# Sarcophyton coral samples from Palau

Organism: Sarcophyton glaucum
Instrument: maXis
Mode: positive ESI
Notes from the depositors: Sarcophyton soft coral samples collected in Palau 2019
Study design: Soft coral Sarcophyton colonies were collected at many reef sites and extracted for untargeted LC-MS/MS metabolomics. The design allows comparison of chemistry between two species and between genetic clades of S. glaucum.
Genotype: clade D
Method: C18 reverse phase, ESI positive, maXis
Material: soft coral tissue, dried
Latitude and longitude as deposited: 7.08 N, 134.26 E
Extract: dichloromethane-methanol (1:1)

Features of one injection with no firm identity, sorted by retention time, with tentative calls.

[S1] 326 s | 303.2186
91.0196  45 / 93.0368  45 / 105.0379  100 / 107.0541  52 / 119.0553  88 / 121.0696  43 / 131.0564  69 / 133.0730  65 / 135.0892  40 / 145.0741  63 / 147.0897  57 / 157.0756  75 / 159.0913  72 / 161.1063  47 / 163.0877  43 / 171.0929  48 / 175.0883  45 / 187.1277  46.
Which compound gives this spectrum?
Best ion formula, uncertain: C16H31O5+. The call may need more than this one scan. Much of the strong signal is not assigned to this ion.

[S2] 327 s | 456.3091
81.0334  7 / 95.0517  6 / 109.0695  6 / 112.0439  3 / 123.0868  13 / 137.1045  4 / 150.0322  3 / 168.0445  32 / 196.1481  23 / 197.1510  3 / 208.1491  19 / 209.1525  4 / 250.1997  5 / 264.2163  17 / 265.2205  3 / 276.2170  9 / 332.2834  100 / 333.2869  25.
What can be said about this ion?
Candidate ion formulas, none certain: C21H47NO7P+, score 0.36. Small ions: 81.0334 C5H5O+.

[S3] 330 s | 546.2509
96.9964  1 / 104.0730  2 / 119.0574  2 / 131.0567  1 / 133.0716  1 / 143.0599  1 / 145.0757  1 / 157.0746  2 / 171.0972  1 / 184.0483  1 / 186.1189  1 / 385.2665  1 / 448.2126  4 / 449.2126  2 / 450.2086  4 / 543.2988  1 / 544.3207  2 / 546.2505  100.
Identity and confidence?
Small ions: 145.0757 C9H9N2+, 143.0599 C9H7N2+.

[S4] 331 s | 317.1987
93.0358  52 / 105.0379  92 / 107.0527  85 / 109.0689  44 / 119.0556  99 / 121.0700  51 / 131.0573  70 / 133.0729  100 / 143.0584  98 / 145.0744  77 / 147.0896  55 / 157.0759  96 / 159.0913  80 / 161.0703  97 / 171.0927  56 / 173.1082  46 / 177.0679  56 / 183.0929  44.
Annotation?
Small ions: 159.0913 C10H11N2+, 157.0759 C10H9N2+.

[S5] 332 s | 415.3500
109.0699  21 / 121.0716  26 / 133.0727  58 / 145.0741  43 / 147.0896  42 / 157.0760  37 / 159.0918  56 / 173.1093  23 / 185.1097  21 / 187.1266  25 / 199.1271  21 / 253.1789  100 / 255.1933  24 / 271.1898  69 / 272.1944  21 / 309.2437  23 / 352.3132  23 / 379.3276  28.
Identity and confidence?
Mass differences fit 2 H2O to 379.3276. Small ions: 159.0918 C10H11N2+, 157.0760 C10H9N2+.

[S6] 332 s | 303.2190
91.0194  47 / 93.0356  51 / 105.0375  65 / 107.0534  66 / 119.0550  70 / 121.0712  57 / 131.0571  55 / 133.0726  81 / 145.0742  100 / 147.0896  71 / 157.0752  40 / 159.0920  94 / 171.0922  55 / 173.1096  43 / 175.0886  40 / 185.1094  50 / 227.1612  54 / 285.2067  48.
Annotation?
Small ions: 171.0922 C11H11N2+, 159.0920 C10H11N2+.

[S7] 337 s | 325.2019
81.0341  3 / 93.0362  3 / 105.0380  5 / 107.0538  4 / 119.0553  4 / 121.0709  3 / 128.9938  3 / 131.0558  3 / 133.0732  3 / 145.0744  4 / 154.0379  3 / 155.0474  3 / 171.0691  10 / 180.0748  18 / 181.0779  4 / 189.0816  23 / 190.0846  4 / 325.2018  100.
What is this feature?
Unassigned.

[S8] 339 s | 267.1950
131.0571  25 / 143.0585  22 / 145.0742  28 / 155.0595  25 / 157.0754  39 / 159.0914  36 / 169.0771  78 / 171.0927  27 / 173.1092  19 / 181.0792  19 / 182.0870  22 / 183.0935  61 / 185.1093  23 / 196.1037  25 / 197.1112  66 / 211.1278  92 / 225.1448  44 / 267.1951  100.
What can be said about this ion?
Not annotated.

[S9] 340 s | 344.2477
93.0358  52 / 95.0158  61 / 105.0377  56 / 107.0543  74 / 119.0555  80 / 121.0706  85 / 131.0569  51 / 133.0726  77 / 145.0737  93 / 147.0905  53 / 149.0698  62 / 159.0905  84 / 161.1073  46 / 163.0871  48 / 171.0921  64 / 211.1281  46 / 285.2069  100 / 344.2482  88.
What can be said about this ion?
Not annotated.

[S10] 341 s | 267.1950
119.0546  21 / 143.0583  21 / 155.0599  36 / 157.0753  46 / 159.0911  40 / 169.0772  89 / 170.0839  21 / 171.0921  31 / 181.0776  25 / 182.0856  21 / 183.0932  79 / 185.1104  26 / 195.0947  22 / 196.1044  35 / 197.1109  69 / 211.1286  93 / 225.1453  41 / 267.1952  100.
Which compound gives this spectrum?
Unassigned.

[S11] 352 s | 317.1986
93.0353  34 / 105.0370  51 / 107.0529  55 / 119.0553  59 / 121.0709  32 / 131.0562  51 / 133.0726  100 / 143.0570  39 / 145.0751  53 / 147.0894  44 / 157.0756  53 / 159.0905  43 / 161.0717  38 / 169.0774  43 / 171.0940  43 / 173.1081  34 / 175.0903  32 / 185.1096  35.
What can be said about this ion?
Small ions: 157.0756 C10H9N2+.

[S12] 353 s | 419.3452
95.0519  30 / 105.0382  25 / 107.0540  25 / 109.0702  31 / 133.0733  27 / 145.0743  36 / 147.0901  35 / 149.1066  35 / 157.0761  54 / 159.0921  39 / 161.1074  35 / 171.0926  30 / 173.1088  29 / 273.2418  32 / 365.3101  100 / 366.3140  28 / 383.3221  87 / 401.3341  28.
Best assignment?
Mass differences fit H2O to 401.3341. Small ions: 161.1074 C10H13N2+, 159.0921 C10H11N2+, 157.0761 C10H9N2+.

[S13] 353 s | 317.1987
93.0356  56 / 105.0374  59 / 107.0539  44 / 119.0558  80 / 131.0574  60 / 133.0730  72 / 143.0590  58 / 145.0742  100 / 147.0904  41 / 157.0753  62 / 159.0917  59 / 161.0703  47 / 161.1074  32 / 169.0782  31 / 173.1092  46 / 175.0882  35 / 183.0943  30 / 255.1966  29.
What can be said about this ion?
Small ions: 161.1074 C10H13N2+, 159.0917 C10H11N2+.

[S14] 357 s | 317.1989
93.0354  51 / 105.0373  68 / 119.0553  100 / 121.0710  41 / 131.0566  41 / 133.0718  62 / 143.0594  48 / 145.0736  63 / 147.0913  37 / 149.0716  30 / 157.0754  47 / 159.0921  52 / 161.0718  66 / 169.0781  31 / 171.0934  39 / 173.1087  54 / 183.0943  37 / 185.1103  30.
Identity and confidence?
Small ions: 159.0921 C10H11N2+, 147.0913 C9H11N2+.

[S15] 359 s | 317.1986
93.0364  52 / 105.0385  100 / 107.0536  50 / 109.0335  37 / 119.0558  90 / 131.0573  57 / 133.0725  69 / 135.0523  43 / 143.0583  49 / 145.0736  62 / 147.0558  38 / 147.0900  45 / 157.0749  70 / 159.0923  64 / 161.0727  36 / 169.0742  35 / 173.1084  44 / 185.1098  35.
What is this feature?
Small ions: 159.0923 C10H11N2+.
